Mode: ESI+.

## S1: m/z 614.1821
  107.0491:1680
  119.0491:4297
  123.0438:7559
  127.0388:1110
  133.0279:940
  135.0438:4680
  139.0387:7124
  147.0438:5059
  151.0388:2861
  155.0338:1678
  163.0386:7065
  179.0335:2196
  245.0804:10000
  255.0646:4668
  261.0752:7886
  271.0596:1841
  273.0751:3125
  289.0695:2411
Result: Small ions: 155.0338 C7H7O4+, 139.0387 C7H7O3+, 127.0388 C6H7O3+, 123.0438 C7H7O2+, 107.0491 C7H7O+. Tentative formulas, best first: C25H32N3O15+, score 0.19; C23H37NO16P+, score 0.14. Observed at 2.9 min.

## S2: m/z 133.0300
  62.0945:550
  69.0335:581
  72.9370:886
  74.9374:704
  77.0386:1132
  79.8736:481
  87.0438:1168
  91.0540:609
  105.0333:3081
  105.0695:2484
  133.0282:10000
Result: Small ions: 87.0438 C4H7O2+, 77.0386 C6H5+, 69.0335 C4H5O+. Observed at 2.2 min.

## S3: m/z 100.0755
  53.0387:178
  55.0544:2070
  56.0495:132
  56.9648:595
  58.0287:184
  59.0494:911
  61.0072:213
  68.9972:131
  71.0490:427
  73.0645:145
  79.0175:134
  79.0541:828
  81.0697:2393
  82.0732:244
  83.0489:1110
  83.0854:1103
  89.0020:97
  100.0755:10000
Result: Ion formula C5H10NO+; adduct and structure open. Observed at 2.2 min.

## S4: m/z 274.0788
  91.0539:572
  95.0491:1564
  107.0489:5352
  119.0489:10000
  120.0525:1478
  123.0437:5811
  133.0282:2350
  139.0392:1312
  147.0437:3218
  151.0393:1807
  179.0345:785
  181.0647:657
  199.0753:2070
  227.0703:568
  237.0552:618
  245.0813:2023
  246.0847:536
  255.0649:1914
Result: C15H13O5+; most likely C15H12O5 as [M+H]+. No structure assigned. What was isolated is the M+1 isotope of that ion. Observed at 2.8 min.

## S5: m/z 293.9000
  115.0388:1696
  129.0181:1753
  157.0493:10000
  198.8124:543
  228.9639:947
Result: Not annotated. Observed at 2.5 min.

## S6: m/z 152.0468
  59.0494:1843 (C3H7O+)
  73.0648:9551 (C4H9O+)
  89.0596:5352
  93.0333:743
  93.0697:1006
  95.0489:1006 (C6H7O+)
  107.0491:3259
  107.0854:874
  111.0438:1009
  111.9678:673
  117.0910:1910
  123.0439:10000
  125.0233:1381
  125.0598:1584
  133.9266:1224
  135.0439:2703
  135.1014:3706
  152.0466:6821 (C6H11KNO+ (precursor))
Result: Tentative composition C6H11KNO+. Another ion of the same compound would help confirm this. Observed at 2.7 min.

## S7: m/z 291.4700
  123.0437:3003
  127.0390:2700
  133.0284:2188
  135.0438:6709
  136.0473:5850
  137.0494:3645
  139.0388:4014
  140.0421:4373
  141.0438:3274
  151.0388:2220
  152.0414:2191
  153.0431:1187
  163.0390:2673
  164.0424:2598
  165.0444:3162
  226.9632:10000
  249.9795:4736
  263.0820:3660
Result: No confident match or formula. Observed at 3.1 min.

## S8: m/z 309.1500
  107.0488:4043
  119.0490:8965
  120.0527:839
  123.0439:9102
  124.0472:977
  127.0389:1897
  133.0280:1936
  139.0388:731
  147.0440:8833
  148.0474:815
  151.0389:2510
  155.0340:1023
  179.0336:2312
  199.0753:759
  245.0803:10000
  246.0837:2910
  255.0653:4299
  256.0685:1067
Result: Small ions: 139.0388 C7H7O3+, 127.0389 C6H7O3+, 123.0439 C7H7O2+, 107.0488 C7H7O+. Observed at 3.0 min.

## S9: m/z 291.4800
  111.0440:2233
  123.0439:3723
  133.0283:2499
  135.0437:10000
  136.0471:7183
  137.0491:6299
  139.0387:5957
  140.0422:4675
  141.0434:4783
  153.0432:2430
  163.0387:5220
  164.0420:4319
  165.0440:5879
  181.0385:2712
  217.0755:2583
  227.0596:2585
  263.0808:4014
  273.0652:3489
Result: No confident match or formula. Observed at 2.3 min.

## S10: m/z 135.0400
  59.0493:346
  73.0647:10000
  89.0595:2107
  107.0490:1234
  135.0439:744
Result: Unknown. Observed at 2.9 min.

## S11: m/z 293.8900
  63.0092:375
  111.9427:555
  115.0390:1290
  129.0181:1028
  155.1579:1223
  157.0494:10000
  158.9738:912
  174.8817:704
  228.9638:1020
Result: No annotation. Observed at 3.0 min.

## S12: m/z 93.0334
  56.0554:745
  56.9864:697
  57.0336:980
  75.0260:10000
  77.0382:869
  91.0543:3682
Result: Ion formula C6H5O+; adduct and structure open. Another ion of the same compound would help confirm this. Observed at 2.2 min.

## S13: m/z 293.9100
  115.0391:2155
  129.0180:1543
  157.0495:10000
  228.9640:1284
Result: Unassigned. Observed at 3.0 min.

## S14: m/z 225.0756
  95.0492:482 (C6H7O+)
  123.0442:450 (C7H7O2+)
  150.0271:626
  154.1046:434
  155.0705:1252 (C8H11O3+)
  155.9843:476
  157.8869:617
  159.8363:443
  163.8316:422
  165.8923:440
  167.9799:1270
  170.1074:618
  170.1210:604
  179.0702:10000 (C10H11O3+)
  183.0648:2117 (C9H11O4+)
  183.8224:485
  193.8890:446
  207.0655:680 (C11H11O4+)
Result: C11H13O5+; most likely C11H12O5 as [M+H]+. No structure assigned. Observed at 3.1 min.

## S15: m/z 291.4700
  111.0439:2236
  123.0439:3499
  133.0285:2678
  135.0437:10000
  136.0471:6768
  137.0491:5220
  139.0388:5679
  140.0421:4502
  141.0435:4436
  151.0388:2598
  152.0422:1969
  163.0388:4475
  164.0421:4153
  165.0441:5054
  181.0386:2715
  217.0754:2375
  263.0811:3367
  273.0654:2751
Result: Not annotated. Observed at 2.2 min.

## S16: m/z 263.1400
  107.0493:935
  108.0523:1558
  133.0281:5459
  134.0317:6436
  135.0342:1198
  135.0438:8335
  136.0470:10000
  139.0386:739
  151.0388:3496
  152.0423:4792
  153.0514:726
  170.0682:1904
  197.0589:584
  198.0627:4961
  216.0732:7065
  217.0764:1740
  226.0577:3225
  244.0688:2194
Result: Small ions: 139.0386 C7H7O3+, 107.0493 C7H7O+. Observed at 2.3 min.

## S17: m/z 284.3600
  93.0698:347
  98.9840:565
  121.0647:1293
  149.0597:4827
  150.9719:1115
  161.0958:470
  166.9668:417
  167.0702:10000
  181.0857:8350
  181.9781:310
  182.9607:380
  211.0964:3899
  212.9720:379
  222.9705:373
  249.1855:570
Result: Unknown. Observed at 2.9 min.

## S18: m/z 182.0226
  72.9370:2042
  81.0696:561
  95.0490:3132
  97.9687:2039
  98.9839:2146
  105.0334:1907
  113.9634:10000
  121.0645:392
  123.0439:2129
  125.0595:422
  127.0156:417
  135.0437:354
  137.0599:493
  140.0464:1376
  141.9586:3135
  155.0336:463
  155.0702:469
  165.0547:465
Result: Reads as inorganic or metal-containing ion. Observed at 2.3 min.

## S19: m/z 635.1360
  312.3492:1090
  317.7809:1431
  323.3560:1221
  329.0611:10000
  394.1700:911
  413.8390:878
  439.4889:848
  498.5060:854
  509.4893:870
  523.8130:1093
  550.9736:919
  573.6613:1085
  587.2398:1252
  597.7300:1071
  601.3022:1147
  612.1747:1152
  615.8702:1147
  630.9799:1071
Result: Ion formula C30H28NaO14+; adduct and structure open. Another ion of the same compound would help confirm this. Some main peaks are unassigned, so the spectrum may be mixed. Observed at 2.5 min.

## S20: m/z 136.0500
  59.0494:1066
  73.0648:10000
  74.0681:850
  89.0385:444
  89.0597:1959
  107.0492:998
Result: Small ions: 107.0492 C7H7O+, 73.0648 C4H9O+, 59.0494 C3H7O+. Observed at 2.2 min.

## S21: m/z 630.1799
  127.0387:1497 (C6H7O3+)
  135.0438:5259 (C8H7O2+)
  135.9085:1896
  139.0386:8525 (C7H7O3+)
  151.0386:1783 (C8H7O3+)
  155.0336:1498 (C7H7O4+)
  159.0697:2159
  161.0394:2629
  163.0385:10000 (C9H7O3+)
  165.0754:2549 (C6H13O5+)
  167.1580:1980
  179.0335:2583 (C9H7O4+)
  253.0717:1998
  257.0336:2393
  261.0752:8950 (C14H13O5+)
  265.2122:2167
  271.0595:4104 (C15H11O5+)
  289.0700:3237 (C15H13O6+)
Result: C30H32NO14+; most likely C30H28O14 as [M+NH4]+. No structure assigned. Observed at 2.5 min.

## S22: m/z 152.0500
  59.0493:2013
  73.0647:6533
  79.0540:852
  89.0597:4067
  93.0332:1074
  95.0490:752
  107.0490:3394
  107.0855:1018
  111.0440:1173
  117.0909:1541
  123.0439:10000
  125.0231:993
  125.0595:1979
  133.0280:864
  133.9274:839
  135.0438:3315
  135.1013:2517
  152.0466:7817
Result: Small ions: 89.0597 C4H9O2+, 73.0647 C4H9O+, 59.0493 C3H7O+. Possible markers: 89.0597 (polyethylene glycol unit). Observed at 2.5 min.

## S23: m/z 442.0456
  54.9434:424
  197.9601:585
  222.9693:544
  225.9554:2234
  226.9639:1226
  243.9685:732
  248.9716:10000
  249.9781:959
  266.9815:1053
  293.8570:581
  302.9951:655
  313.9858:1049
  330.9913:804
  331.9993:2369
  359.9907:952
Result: Reads as inorganic or metal-containing ion. Observed at 2.6 min.

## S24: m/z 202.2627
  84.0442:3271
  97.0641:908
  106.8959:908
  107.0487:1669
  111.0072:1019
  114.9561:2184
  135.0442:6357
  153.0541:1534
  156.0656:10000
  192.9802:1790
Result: Not annotated. Observed at 2.5 min.

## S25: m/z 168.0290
  84.9596:3054
  93.0696:523
  94.0285:242 (C5H4NO+)
  105.9629:1205
  107.0856:734
  109.0284:480 (C6H5O2+)
  111.0207:338
  122.0236:1186 (C6H4NO2+)
  123.0075:1602
  123.0441:417
  123.1166:239
  133.0281:864
  137.0233:559
  140.0341:5034 (C6H6NO3+)
  141.0184:877 (C6H5O4+)
  141.0545:461
  151.0388:822
  168.0289:10000 (C7H6NO4+ (precursor))
Result: C7H6NO4+; most likely C7H5NO4 as [M+H]+. No structure assigned. Observed at 2.8 min.

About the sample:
Listed for the study as a whole: Bacteria, Fungi
Instrument: Q Exactive Plus
Preparation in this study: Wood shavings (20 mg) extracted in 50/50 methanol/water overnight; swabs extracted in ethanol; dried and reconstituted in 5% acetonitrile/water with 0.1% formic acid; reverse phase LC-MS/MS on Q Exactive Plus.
Extract: 50% methanol soak
Method: reverse phase LC-MS/MS, Q Exactive Plus
Material: wood shavings extract
Study: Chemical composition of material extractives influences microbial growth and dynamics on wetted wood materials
Tags: metabolomics, built environment, wood
